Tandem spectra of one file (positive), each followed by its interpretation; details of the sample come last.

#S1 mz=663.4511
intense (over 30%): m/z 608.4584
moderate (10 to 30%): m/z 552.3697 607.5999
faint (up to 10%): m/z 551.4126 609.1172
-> Ion formula C42H64O4P+; adduct and structure open. This scan alone may not settle the call. Some main peaks are unassigned, so the spectrum may be mixed. RT = 1271 s

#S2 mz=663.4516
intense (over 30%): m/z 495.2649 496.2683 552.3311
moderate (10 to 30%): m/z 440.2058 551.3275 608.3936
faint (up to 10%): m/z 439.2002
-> Likely Tris(2,4-di-tert-butylphenyl)phosphate, CC(C)(C)c1ccc(OP(=O)(Oc2ccc(C(C)(C)C)cc2C(C)(C)C)Oc2ccc(C(C)(C)C)cc2C(C)(C)C)c(C(C)(C)C)c1 (C42H63O4P, [M+H]+). RT = 1281 s

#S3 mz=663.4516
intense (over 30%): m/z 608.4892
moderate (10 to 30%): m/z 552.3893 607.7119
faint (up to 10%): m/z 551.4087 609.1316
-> Ion formula C42H64O4P+; adduct and structure open. This scan alone may not settle the call. Some main peaks are unassigned, so the spectrum may be mixed. RT = 1281 s

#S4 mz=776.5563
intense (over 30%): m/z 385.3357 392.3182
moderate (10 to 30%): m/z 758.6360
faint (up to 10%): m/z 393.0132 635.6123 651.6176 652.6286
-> Ion formula C45H79NO7P+; adduct and structure open. This scan alone may not settle the call. Estimated probability 0.96. RT = 1292 s

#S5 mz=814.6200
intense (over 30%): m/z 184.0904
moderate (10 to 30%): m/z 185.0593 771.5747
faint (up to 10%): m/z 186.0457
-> Tentative composition C46H87NO8P+. The selected precursor is its M+2 isotope peak. RT = 1298 s

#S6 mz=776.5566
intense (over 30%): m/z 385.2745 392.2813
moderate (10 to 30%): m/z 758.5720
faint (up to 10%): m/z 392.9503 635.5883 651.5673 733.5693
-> Tentative composition C45H79NO7P+. RT = 1300 s

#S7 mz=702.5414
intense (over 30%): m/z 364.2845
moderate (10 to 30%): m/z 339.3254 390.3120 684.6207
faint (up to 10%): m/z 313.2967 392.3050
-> Tentative composition C39H77NO7P+. Likely class: Glycerophospholipids. This scan alone may not settle the call. Estimated probability 0.72. RT = 1309 s.
Annotated peaks: m/z 390.3120 C21H45NO3P+; m/z 364.2845 C22H38NO3+; m/z 339.3254 C22H43O2+

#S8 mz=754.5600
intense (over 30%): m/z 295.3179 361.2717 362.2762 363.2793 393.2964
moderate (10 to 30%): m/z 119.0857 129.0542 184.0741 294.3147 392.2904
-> Small ions: 129.0542 C6H9O3+, 119.0857 C9H11+. RT = 1316 s

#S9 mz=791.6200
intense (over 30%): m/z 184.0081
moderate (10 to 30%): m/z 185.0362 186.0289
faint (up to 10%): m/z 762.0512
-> Tentative composition C47H84NO8+. The selected precursor is its M+1 isotope peak. Estimated probability 0.50. RT = 1329 s

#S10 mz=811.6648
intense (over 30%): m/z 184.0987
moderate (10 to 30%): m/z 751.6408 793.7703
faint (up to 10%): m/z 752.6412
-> Probably SM 42:3;O2, C47H91N2O6P, as [M+H]+. This scan alone may not settle the call. Estimated probability 0.88. RT = 1331 s.
Annotated peaks: m/z 184.0987 C12H12N2+•

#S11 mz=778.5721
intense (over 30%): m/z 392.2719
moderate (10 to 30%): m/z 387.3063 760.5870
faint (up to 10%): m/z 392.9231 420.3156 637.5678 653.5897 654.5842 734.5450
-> Tentative composition C45H81NO7P+. RT = 1348 s.
Annotated peaks: m/z 734.5450 C43H77NO6P+ loss of C2H4O

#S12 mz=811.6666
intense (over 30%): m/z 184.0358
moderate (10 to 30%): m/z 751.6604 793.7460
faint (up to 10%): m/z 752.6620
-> Probably SM 42:3;O2, C47H91N2O6P, as [M+H]+. This scan alone may not settle the call. Estimated probability 0.74. RT = 1349 s.
Annotated peaks: m/z 184.0358 C4H11NO5P+

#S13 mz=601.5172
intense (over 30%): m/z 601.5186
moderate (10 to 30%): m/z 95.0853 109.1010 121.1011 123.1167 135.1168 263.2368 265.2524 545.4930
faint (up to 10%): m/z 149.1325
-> Tentative composition C39H69O4+. Estimated probability 0.85. RT = 1350 s.
Annotated peaks: m/z 601.5186 precursor; m/z 545.4930 C36H65O3+ loss of C3H4O; m/z 265.2524 C18H33O+; m/z 263.2368 C18H31O+; m/z 149.1325 C11H17+; m/z 135.1168 C10H15+; m/z 123.1167 C9H15+; m/z 121.1011 C9H13+; m/z 109.1010 C8H13+; m/z 95.0853 C7H11+

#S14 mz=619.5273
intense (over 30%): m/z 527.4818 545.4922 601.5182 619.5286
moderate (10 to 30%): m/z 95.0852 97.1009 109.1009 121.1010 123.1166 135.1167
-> Likely formula C39H70O5 ([M+H]+, ion C39H71O5+). Estimated probability 0.85. RT = 1353 s.
Annotated peaks: m/z 619.5286 precursor; m/z 601.5182 C39H69O4+ loss of H2O; m/z 545.4922 C36H65O3+ loss of C3H6O2; m/z 527.4818 C36H63O2+ loss of C3H8O3; m/z 135.1167 C10H15+; m/z 123.1166 C9H15+; m/z 121.1010 C9H13+; m/z 109.1009 C8H13+; m/z 97.1009 C7H13+; m/z 95.0852 C7H11+

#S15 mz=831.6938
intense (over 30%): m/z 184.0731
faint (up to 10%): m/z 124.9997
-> Likely formula C47H95N2O7P ([M+H]+, ion C47H96N2O7P+). Estimated probability 0.83. RT = 1354 s.
Annotated peaks: m/z 184.0731 C5H15NO4P+; m/z 124.9997 C2H6O4P+

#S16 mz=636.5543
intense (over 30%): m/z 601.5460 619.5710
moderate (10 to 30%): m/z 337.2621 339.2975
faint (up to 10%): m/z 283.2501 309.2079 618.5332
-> Tentative composition C39H74NO5+. This scan alone may not settle the call. RT = 1359 s

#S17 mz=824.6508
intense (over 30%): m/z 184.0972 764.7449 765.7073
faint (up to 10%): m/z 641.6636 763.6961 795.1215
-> Probably PC 40:2, C48H92NO8P, as [M+H-H2O]+. Estimated probability 0.70. RT = 1361 s.
Annotated peaks: m/z 184.0972 C9H14NO3+

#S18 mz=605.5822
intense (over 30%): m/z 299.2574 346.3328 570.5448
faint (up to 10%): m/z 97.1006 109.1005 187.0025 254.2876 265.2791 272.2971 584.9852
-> Likely inorganic or metal-containing ion. This scan alone may not settle the call. Estimated probability 0.78. RT = 1362 s

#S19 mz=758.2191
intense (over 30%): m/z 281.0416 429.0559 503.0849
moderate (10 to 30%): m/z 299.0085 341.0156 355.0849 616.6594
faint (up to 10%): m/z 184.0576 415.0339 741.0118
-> Likely siloxane background ion. This scan alone may not settle the call. Estimated probability 0.93. RT = 1369 s

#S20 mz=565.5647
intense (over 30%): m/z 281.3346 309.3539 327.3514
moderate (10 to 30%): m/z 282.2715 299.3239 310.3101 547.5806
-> Ion formula C36H73N2O2+; adduct and structure open. This scan alone may not settle the call. RT = 1373 s

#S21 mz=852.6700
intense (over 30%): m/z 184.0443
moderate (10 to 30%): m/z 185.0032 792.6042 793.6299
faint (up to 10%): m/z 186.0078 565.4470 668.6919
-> Tentative composition C50H93NO7P+. The selected precursor is its M+2 isotope peak. RT = 1377 s

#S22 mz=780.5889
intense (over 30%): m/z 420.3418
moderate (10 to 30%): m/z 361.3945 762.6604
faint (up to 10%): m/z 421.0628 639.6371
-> Tentative composition C45H83NO7P+. This scan alone may not settle the call. RT = 1386 s

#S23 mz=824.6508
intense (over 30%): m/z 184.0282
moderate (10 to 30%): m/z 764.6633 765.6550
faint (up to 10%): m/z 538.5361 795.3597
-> Tentative composition C48H91NO7P+. This scan alone may not settle the call. Estimated probability 0.73. RT = 1388 s.
Annotated peaks: m/z 184.0282 C8H9O3P+•

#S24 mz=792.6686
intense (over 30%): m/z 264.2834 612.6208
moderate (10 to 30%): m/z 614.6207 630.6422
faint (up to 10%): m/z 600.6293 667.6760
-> A weak lead: HexCer 42:2;O2, C48H91NO8, [M+H-H2O]+. Estimated probability 0.57. RT = 1410 s.
Annotated peaks: m/z 614.6207 C42H80NO+; m/z 612.6208 C43H80O+•

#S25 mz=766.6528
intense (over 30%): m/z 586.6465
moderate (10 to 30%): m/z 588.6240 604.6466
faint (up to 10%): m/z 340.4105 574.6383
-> Ion formula C46H88NO7+; adduct and structure open. This scan alone may not settle the call. RT = 1414 s

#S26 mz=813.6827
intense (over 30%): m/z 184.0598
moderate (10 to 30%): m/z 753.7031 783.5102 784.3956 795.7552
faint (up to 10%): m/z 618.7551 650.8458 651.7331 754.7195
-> Tentative composition C47H94N2O6P+. This scan alone may not settle the call. RT = 1428 s

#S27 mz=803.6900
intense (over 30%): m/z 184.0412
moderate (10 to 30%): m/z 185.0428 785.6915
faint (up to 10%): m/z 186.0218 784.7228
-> Tentative composition C46H94N2O6P+. The selected precursor is its M+2 isotope peak. RT = 1438 s

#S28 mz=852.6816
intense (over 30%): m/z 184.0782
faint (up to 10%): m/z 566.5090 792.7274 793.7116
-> Tentative composition C50H95NO7P+. This scan alone may not settle the call. Some main peaks are unassigned, so the spectrum may be mixed. RT = 1439 s

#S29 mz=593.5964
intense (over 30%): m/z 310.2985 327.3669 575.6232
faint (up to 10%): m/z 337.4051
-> Ion formula C38H77N2O2+; adduct and structure open. This scan alone may not settle the call. Some main peaks are unassigned, so the spectrum may be mixed. RT = 1439 s

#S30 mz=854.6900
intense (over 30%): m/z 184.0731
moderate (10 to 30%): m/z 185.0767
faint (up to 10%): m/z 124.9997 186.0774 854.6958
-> Probably PC O-42:4, C50H94NO7P, as [M+H]+. The selected precursor is its M+2 isotope peak. Estimated probability 0.74. RT = 1440 s

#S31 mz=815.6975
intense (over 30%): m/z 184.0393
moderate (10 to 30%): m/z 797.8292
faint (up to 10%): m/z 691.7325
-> Ion formula C47H96N2O6P+; adduct and structure open. RT = 1443 s

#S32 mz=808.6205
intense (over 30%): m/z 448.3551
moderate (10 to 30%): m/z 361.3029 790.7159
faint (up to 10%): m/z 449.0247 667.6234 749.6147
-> Ion formula C47H87NO7P+; adduct and structure open. This scan alone may not settle the call. Estimated probability 0.96. RT = 1445 s.
Annotated peaks: m/z 448.3551 C24H51NO4P+

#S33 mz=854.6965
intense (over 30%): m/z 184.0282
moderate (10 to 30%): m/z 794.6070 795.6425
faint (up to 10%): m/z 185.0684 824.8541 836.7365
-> Tentative composition C50H97NO7P+. This scan alone may not settle the call. Estimated probability 0.79. RT = 1449 s.
Annotated peaks: m/z 184.0282 C8H9O3P+•

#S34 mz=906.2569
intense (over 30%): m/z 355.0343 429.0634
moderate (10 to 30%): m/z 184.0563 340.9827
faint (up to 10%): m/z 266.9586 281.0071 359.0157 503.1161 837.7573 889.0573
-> Likely siloxane background ion. This scan alone may not settle the call. Estimated probability 0.93. RT = 1453 s

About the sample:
Sample origin: Homo sapiens
Mass spectrometer: LTQ Velos ETD
Sample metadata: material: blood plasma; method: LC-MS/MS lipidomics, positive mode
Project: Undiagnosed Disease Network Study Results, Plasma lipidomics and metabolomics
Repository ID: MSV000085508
